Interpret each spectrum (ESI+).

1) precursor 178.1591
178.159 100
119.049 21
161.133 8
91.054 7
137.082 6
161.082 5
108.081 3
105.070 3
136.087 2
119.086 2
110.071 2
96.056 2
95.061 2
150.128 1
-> Likely formula C12H19N ([M+H]+, ion C12H20N+). Eluted at 13.1 min.

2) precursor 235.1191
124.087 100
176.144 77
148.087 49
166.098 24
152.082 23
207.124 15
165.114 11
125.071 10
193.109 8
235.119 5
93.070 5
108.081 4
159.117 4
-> Ion formula probably C11H15N4O2+. The call may need more than this one scan. Estimated probability 0.67. Eluted at 13.1 min.
Peak formulas, by exact mass: 93.070: C7H9+; 124.087: C6H10N3+; 125.071: C6H9N2O+; 148.087: C8H10N3+ loss of C3H5NO2; 152.082: C7H10N3O+ loss of C4H5NO; 165.114: C8H13N4+ loss of C3H2O2; 166.098: C8H12N3O+ loss of C3H3NO; 193.109: C9H13N4O+ loss of C2H2O; 207.124: C10H15N4O+ loss of CO; 235.119: precursor

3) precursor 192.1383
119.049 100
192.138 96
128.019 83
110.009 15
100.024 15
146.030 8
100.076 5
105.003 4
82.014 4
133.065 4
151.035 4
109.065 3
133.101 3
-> Ion formula C12H18NO+; adduct and structure open. Eluted at 13.1 min.

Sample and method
Source given for the study: environmental samples
Instrument: Q Exactive
Study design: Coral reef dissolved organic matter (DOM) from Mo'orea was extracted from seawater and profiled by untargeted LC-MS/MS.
Setting: coral reef, Mo'orea
Material: seawater DOM (PPL extract)
Method: Q Exactive LC-MS/MS, PPL extract
Title: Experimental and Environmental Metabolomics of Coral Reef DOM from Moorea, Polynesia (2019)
